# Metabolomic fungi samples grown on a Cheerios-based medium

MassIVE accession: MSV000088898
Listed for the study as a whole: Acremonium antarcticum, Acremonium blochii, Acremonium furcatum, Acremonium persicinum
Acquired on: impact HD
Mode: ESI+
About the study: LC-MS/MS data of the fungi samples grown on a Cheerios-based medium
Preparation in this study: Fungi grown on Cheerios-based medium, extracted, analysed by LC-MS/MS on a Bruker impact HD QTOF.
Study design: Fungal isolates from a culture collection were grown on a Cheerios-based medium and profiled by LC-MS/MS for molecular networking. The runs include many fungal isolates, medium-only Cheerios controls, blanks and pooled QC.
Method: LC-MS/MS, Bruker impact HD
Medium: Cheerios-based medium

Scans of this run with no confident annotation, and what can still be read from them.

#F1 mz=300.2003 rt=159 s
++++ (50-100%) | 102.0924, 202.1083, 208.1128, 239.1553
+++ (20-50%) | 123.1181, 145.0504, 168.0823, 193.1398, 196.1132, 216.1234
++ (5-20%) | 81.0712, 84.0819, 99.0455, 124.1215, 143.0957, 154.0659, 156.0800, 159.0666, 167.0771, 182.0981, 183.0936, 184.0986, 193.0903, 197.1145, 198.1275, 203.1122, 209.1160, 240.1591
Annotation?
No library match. No formula scored well. Fragments with one fitting formula: 123.1181 C9H15+, 102.0924 C5H12NO+, 99.0455 C5H7O2+, 84.0819 C5H10N+, 81.0712 C6H9+.

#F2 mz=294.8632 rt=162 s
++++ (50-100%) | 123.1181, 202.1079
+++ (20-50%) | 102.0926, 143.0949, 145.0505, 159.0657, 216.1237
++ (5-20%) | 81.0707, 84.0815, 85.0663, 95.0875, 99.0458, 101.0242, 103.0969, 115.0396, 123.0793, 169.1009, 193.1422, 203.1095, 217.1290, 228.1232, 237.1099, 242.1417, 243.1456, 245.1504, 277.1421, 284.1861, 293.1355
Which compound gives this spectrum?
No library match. No formula scored well. Fragments with one fitting formula: 85.0663 C5H9O+, 84.0815 C5H10N+, 81.0707 C6H9+.

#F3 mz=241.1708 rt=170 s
++++ (50-100%) | 241.1706 [precursor]
+++ (20-50%) | 154.0658 [C11H8N+ loss of C5H13N], 155.0730, 168.0813 [C12H10N+ loss of C4H11N], 210.1285 [C15H16N+ loss of CH5N]
++ (5-20%) | 130.0654 [C9H8N+ loss of C7H13N], 141.0714 [C11H9+ loss of C5H12N2], 156.0797, 167.0729, 169.0858, 170.0974 [C12H12N+ loss of C4H9N], 180.0832, 181.0905 [C13H11N+•], 182.0960, 194.0972, 195.1034, 211.1312
+ (0-5%) | 84.0824 [C5H10N+ loss of C11H11N], 98.0978, 121.1031, 123.0797, 129.0708 [C10H9+ loss of C6H12N2], 143.0861 [C11H11+ loss of C5H10N2], 144.0829, 171.1009, 183.1176 [C14H15+ loss of C2H6N2], 193.1051, 208.1122
Best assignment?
Tentatively Festuclavine, CC1CC2c3cccc4[nH]cc(c34)CC2N(C)C1 (C16H20N2, [M+H]+). Estimated probability 0.55.
Structure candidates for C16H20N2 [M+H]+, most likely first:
Festuclavine, CC1CC2c3cccc4[nH]cc(c34)CC2N(C)C1: 0.55
CNC1C(C)CC2Cc3c[nH]c4cccc(c34)C21 (in silico): 0.03
none of these: 0.42

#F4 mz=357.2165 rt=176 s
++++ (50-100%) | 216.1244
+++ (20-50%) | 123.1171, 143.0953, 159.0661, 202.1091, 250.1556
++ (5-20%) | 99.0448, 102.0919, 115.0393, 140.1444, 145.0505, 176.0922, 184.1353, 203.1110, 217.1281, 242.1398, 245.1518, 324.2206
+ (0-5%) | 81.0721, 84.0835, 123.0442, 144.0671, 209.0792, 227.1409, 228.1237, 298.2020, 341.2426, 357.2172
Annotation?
Probably not a sample metabolite as such: magnesium adduct ion, MgC17H34N2O2Cl+. Estimated probability 0.51.

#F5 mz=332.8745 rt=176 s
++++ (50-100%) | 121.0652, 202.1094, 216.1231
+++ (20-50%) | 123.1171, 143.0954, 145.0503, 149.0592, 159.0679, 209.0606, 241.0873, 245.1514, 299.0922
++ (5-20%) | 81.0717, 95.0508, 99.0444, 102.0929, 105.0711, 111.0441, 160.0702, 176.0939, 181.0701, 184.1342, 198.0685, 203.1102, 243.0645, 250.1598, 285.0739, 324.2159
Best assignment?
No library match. No formula scored well. Fragments with one fitting formula: 123.1171 C9H15+, 105.0711 C8H9+, 102.0929 C5H12NO+, 95.0508 C6H7O+.

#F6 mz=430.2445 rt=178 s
++++ (50-100%) | 216.1242 [C10H18NO4+]
+++ (20-50%) | 159.0662 [C7H11O4+]
++ (5-20%) | 99.0451 [C5H7O2+], 102.0923 [C5H12NO+], 115.0399 [C5H7O3+], 123.1180 [C9H15+], 217.1274, 242.1402 [C12H20NO4+ loss of C9H16O4], 430.2449 [precursor]
+ (0-5%) | 81.0712, 84.0826, 124.1211, 160.0694, 176.0925, 218.1293
Best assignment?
[M+H]+ of C21H35NO8, probably COC(=O)CCC(=O)OCCN1C(C)(C)CC(OC(=O)CCC(=O)OC)CC1(C)C. Likely class: Carboxylic acids and derivatives. Estimated probability 0.78.
Structure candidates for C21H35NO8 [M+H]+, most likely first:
COC(=O)CCC(=O)OCCN1C(C)(C)CC(OC(=O)CCC(=O)OC)CC1(C)C: 0.78
none of these: 0.22

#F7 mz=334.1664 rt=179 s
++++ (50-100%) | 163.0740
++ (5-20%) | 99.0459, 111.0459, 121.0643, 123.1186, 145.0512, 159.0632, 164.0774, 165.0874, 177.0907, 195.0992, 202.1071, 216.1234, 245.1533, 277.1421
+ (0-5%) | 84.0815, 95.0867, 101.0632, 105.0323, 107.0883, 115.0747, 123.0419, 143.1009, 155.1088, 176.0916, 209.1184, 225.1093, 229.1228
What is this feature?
Tentative composition C18H24NO5+.

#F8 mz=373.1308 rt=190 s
++++ (50-100%) | 228.0780 [C12H10N3O2+ loss of C9H7NO]
+++ (20-50%) | 200.0831 [C11H10N3O+ loss of C10H7NO2]
++ (5-20%) | 173.0715 [C10H9N2O+], 229.0811
+ (0-5%) | 201.0869, 373.1322 [precursor]
What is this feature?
Tentatively Alantrypinone, CC12NC(=O)C(CC13C(=O)Nc1ccccc13)n1c2nc2ccccc2c1=O (C21H16N4O3, [M+H]+). Likely class: Pyridopyrimidines. Estimated probability 0.60.
Structure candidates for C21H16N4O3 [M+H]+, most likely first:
Alantrypinone, CC12NC(=O)C(CC13C(=O)Nc1ccccc13)n1c2nc2ccccc2c1=O: 0.60
none of these: 0.40

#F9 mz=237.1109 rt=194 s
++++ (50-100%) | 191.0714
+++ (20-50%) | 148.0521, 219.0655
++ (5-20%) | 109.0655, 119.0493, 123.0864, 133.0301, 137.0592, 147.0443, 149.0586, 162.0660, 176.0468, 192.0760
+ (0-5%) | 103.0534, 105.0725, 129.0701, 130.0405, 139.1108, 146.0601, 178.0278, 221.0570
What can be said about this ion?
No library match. No formula scored well.

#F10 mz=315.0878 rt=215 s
++++ (50-100%) | 149.0610 [C9H9O2+ loss of C8H6O4], 151.0394 [C8H7O3+ loss of C9H8O3], 203.0344 [C11H7O4+ loss of C6H8O2], 205.0505 [C11H9O4+ loss of C6H6O2], 258.0552 [C14H10O5+•], 315.0894 [precursor]
+++ (20-50%) | 159.0450 [C10H7O2+ loss of C7H8O4], 179.0356 [C9H7O4+ loss of C8H8O2], 181.0474, 187.0391, 221.0453 [C11H9O5+ loss of C6H6O], 273.0768 [C15H13O5+ loss of C2H2O]
++ (5-20%) | 101.0604 [C5H9O2+], 105.0342 [C7H5O+], 123.0459, 131.0487, 133.0663 [C9H9O+ loss of C8H6O5], 160.0513, 163.0419, 177.0564 [C10H9O3+ loss of C7H6O3], 182.0531, 191.0349 [C10H7O4+ loss of C7H8O2], 204.0382, 206.0549, 230.0610, 241.0851, 255.0664 [C15H11O4+ loss of C2H4O2], 284.0712 [C16H12O5+•]
What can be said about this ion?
C17H15O6+; most likely C17H14O6 as [M+H]+. No structure assigned. Estimated probability 0.82.
Structure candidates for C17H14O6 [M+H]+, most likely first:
Pisatin, COc1ccc2c(c1)OCC1(O)c3cc4c(cc3OC21)OCO4: 0.08
CC(=O)c1ccc2c(c1O)C(c1ccc(O)c(O)c1)CC(=O)O2 (in silico): 0.06
none of these: 0.86

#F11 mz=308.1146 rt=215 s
++++ (50-100%) | 132.0455 [C8H6NO+ loss of C7H12O5]
+++ (20-50%) | 193.0502 [C10H9O4+ loss of C5H9NO2]
++ (5-20%) | 133.0488, 150.0568 [C8H8NO2+ loss of C7H10O4], 194.0544
+ (0-5%) | 165.0567 [C9H9O3+ loss of C6H9NO3]
Which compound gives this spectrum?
Tentative composition C15H18NO6+. Estimated probability 0.63.
Structure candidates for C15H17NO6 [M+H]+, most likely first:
Ochraspergillic acid A, COC1=CC(=O)OC1(O)C(C)CNc1ccccc1C(=O)O: 0.30
Ochraspergillic acid B, COC1=CC(=O)OC1(O)C(C)CNc1ccc(C(=O)O)cc1: 0.08
none of these: 0.62

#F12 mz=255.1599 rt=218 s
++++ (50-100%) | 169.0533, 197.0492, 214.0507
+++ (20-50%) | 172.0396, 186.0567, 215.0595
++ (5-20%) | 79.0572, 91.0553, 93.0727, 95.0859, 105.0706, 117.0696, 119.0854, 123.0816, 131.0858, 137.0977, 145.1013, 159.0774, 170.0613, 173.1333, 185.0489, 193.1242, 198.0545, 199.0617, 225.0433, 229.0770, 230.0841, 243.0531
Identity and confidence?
Tentative composition C14H23O4+. Much of the strong signal is not assigned to this ion.

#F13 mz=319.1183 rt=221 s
++++ (50-100%) | 175.0412 [C10H7O3+ loss of C7H12O3]
+++ (20-50%) | 119.0501 [C8H7O+], 193.0516 [C10H9O4+ loss of C7H10O2], 205.0519 [C11H9O4+ loss of C6H10O2], 273.1104
++ (5-20%) | 91.0549 [C7H7+], 97.0658 [C6H9O+], 101.0622, 113.0615, 123.0783, 147.0445 [C9H7O2+ loss of C8H12O4], 149.0601 [C9H9O2+ loss of C8H10O4], 161.0964 [C11H13O+ loss of C6H6O5], 165.0573, 176.0432, 194.0535, 206.0540, 207.0650, 213.0930 [C14H13O2+ loss of C3H6O4], 215.1053, 230.1024, 231.0669 [C13H11O4+ loss of C4H8O2], 241.0893, 245.0801, 267.0614, 274.1349, 283.1007, 301.1083 [C17H17O5+ loss of H2O]
Which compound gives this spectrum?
C17H19O6+; most likely C17H18O6 as [M+H]+. No structure assigned. Estimated probability 0.75.
Structure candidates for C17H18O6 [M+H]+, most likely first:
CC(=CCc1c(O)c2c(c(C)c1C=O)COC2=O)CCC(=O)O: 0.10
none of these: 0.90

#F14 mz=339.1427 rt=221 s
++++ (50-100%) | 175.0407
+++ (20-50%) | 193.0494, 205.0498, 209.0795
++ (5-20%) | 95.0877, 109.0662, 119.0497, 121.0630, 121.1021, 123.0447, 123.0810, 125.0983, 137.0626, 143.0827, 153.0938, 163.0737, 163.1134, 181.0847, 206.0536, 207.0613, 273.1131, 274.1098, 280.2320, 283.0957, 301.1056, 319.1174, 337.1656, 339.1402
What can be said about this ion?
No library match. Formula candidates: C15H24NaO7+ (78% of fragment height). Fragments with one fitting formula: 163.1134 C11H15O+, 121.1021 C9H13+, 109.0662 C7H9O+.

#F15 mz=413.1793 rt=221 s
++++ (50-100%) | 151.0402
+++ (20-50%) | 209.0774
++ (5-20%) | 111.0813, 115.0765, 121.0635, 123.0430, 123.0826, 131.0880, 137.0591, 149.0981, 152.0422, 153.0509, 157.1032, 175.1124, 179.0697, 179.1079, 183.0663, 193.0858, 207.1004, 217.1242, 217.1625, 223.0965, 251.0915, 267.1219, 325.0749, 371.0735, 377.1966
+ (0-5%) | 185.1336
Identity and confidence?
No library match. No formula scored well. Fragments with one fitting formula: 157.1032 C12H13+, 149.0981 C10H13O+, 115.0765 C6H11O2+.

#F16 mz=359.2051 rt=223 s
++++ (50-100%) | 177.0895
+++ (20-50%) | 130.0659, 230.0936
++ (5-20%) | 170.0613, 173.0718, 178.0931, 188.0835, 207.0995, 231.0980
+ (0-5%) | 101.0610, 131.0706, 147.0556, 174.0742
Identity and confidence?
Tentative composition C22H31O2S+. A better scan would help confirm this.

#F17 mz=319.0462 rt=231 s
++++ (50-100%) | 175.0393 [C10H7O3+ loss of C5H4O5], 287.0206
++ (5-20%) | 176.0416, 231.0333, 288.0226
+ (0-5%) | 123.0829, 259.0280, 289.0262
What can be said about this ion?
Tentatively Lateropyrone, COC(=O)c1oc(=O)c2c(O)c3c(=O)cc(C)oc3cc2c1O (C15H10O8, [M+H]+). Estimated probability 0.60.
Structure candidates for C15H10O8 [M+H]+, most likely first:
Lateropyrone, COC(=O)c1oc(=O)c2c(O)c3c(=O)cc(C)oc3cc2c1O: 0.60
COC(=O)c1c(C)c2c(=O)cc(O)c3c(O)oc(O)c(c1=O)c32: 0.25
none of these: 0.15

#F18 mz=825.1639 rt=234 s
++++ (50-100%) | 151.0399 [C8H7O3+]
++ (5-20%) | 152.0440, 483.0937 [C24H19O11+], 525.1041 [C26H21O12+], 675.1341 [C41H23O10+ loss of CH10O8]
+ (0-5%) | 484.0983, 526.1064, 633.1258, 676.1404
Best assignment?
C42H33O18+; most likely C42H32O18 as [M+H]+. No structure assigned. Estimated probability 0.70.
Structure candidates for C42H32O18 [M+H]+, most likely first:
Diazaphilonic acid, Cc1cc(O)cc(O)c1C(=O)OC1(C)C(=O)C=C2C=C(C3C4=C(CC(C(=O)O)C3C(=O)O)OC=C3C(=O)C(C)(OC(=O)c5c(C)cc(O)cc5O)C(=O)C=C34)OC=C2C1=O: 0.43
Cc1cc(O)cc(O)c1C(=O)OC1(C)C(=O)C=C2C=C(C3C4=C(CC(C(=O)O)C3C(=O)O)OC=C3C(=O)C(C)(OC(=O)c5cc(O)cc(O)c5C)C(=O)C=C34)OC=C2C1=O: 0.12
none of these: 0.45

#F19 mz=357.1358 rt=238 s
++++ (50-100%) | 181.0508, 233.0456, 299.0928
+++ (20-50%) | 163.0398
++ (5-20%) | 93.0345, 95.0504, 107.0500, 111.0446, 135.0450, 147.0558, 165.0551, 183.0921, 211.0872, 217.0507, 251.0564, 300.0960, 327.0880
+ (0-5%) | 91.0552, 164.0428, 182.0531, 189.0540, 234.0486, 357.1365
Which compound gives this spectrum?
Ion formula C21H17N4O2+; adduct and structure open. A better scan would help confirm this.
